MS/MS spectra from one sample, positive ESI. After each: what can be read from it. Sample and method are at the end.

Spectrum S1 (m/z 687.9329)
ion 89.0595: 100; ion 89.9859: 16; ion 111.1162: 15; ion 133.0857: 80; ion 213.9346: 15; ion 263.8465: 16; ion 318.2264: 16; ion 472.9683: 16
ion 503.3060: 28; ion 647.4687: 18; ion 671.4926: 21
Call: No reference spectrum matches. No confident formula. By mass alone: 133.0857 C6H13O3+, 111.1162 C8H15+, 89.0595 C4H9O2+. Commonly read as 133.0857 (polyethylene glycol unit), 89.0595 (polyethylene glycol unit), though other structures fit. The spectrum may be mixed. tR 14.4 min. CE 35.

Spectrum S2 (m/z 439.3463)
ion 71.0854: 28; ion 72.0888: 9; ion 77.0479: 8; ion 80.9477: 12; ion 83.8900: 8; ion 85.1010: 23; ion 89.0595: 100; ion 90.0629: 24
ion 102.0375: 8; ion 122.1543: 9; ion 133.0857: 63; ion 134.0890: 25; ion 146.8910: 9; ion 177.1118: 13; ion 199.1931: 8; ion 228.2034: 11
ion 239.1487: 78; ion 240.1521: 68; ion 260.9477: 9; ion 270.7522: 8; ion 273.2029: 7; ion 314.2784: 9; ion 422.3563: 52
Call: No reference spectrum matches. No confident formula. By mass alone: 133.0857 C6H13O3+, 89.0595 C4H9O2+, 85.1010 C6H13+, 71.0854 C5H11+. Commonly read as 133.0857 (polyethylene glycol unit), 89.0595 (polyethylene glycol unit), though other structures fit. The spectrum may be mixed. tR 14.4 min. CE 35.

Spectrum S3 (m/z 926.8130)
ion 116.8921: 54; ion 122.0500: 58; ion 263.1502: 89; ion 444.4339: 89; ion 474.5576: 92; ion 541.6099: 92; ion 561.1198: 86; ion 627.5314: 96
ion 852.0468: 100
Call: Tentative composition C59H108NO6+. This scan alone may not settle the call. Some main peaks are unassigned, so the spectrum may be mixed. tR 14.5 min. CE 35.

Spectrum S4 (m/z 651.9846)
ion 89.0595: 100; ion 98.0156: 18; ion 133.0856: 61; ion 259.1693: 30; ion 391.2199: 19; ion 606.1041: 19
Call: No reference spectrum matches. No confident formula. By mass alone: 133.0856 C6H13O3+, 89.0595 C4H9O2+. Commonly read as 133.0856 (polyethylene glycol unit), 89.0595 (polyethylene glycol unit), though other structures fit. tR 14.5 min. CE 35.

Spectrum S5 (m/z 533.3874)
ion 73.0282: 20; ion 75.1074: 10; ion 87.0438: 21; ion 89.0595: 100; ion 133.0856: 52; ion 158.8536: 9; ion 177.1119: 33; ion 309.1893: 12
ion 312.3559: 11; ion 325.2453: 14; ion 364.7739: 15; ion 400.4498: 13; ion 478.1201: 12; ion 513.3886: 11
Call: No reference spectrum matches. No confident formula. By mass alone: 133.0856 C6H13O3+, 89.0595 C4H9O2+, 87.0438 C4H7O2+, 73.0282 C3H5O2+. Commonly read as 133.0856 (polyethylene glycol unit), 89.0595 (polyethylene glycol unit), though other structures fit. The spectrum may be mixed. tR 14.5 min. CE 35.

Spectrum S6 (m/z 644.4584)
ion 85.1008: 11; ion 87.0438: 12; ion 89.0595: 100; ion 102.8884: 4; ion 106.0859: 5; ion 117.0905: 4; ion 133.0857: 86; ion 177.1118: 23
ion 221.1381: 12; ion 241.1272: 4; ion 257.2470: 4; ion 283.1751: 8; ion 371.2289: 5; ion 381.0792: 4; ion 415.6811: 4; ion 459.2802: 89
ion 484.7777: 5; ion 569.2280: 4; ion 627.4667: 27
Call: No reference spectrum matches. No confident formula. By mass alone: 133.0857 C6H13O3+, 89.0595 C4H9O2+, 87.0438 C4H7O2+, 85.1008 C6H13+. Commonly read as 133.0857 (polyethylene glycol unit), 89.0595 (polyethylene glycol unit), though other structures fit. The spectrum may be mixed. tR 14.6 min. CE 35.

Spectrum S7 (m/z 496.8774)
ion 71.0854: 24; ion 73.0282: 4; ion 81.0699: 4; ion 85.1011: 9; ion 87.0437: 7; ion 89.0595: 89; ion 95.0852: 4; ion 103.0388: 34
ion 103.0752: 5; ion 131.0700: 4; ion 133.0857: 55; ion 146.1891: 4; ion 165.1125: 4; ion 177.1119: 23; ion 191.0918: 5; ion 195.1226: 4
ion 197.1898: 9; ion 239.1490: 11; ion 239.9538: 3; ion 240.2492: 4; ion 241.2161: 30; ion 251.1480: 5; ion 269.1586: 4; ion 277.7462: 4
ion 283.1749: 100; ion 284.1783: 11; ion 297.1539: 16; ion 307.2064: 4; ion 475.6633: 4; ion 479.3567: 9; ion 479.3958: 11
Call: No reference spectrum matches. No confident formula. By mass alone: 133.0857 C6H13O3+, 103.0388 C4H7O3+, 89.0595 C4H9O2+, 87.0437 C4H7O2+, 85.1011 C6H13+, 71.0854 C5H11+. Commonly read as 133.0857 (polyethylene glycol unit), 89.0595 (polyethylene glycol unit), though other structures fit. tR 14.6 min. CE 35.

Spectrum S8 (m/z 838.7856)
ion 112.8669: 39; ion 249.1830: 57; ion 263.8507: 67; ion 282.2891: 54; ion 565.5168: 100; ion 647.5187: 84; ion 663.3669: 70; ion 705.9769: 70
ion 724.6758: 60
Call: C52H104NO6+; most likely C52H100O6 as [M+NH4]+. No structure assigned. Some main peaks are unassigned, so the spectrum may be mixed. tR 14.6 min. CE 35.

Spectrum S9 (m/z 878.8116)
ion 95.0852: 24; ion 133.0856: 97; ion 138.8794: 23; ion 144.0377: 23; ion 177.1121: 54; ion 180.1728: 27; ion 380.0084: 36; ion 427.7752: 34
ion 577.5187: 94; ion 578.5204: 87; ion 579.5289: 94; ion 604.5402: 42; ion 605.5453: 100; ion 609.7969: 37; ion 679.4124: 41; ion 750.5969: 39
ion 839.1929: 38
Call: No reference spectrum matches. No confident formula. By mass alone: 133.0856 C6H13O3+, 95.0852 C7H11+. Commonly read as 133.0856 (polyethylene glycol unit), though other structures fit. The spectrum may be mixed. tR 14.6 min. CE 35.

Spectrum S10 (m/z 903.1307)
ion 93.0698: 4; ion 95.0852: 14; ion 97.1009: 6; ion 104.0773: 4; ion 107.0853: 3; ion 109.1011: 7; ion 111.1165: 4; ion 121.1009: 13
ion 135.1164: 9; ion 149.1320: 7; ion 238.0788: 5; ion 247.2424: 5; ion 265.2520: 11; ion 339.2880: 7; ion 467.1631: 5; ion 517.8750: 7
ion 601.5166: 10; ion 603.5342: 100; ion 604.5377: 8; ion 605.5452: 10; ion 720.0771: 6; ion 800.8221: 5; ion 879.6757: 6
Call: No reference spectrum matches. No confident formula. By mass alone: 149.1320 C11H17+, 135.1164 C10H15+, 121.1009 C9H13+, 109.1011 C8H13+, 97.1009 C7H13+, 95.0852 C7H11+. tR 14.6 min. CE 35.

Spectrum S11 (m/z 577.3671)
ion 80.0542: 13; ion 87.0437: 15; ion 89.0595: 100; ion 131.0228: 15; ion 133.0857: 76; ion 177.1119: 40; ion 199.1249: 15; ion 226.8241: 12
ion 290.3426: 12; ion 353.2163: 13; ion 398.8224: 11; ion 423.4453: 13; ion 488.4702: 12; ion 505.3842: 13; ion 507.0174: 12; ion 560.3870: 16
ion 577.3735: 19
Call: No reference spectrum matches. No confident formula. By mass alone: 133.0857 C6H13O3+, 89.0595 C4H9O2+, 87.0437 C4H7O2+. Commonly read as 133.0857 (polyethylene glycol unit), 89.0595 (polyethylene glycol unit), though other structures fit. The spectrum may be mixed. tR 14.7 min. CE 35.

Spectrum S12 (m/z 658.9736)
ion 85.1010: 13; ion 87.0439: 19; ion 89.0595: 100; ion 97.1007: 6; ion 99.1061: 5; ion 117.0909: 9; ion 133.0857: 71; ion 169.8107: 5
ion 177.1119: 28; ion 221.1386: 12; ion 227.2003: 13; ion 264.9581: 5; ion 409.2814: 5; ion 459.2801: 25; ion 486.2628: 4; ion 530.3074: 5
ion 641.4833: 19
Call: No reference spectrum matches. No confident formula. By mass alone: 133.0857 C6H13O3+, 117.0909 C6H13O2+, 97.1007 C7H13+, 89.0595 C4H9O2+, 87.0439 C4H7O2+, 85.1010 C6H13+. Commonly read as 133.0857 (polyethylene glycol unit), 89.0595 (polyethylene glycol unit), though other structures fit. tR 14.7 min. CE 35.

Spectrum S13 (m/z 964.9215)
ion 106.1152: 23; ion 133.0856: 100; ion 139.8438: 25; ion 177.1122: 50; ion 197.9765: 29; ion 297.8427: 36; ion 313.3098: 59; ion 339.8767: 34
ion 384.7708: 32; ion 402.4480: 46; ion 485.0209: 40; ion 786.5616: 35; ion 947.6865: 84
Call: The ion is C61H122NO6+. This scan alone may not settle the call. The spectrum may be mixed. tR 14.8 min. CE 35.

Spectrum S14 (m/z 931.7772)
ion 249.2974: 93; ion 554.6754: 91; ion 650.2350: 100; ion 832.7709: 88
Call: Tentative composition C57H104NO8+. What was isolated is the M+1 isotope of that ion. tR 14.8 min. CE 35.

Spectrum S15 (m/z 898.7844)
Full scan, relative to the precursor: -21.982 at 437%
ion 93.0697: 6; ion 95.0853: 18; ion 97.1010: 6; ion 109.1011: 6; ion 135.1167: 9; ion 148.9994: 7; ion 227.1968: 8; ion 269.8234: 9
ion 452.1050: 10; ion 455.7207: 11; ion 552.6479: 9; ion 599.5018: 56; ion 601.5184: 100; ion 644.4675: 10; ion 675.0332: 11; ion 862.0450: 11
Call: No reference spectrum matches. No confident formula. By mass alone: 135.1167 C10H15+, 109.1011 C8H13+, 97.1010 C7H13+, 95.0853 C7H11+, 93.0697 C7H9+. tR 14.8 min. CE 35.

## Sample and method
Organism or sample type: Homo sapiens
Acquired on: Obitrap ID-X Tribrid
Sample metadata: method: reversed-phase C18, positive ESI, lipidomics; time: 2-10 days (fresh, pre-placement); clinical group: deceased body donor; material: tibial bone; decomposition stage: Fresh
Dataset: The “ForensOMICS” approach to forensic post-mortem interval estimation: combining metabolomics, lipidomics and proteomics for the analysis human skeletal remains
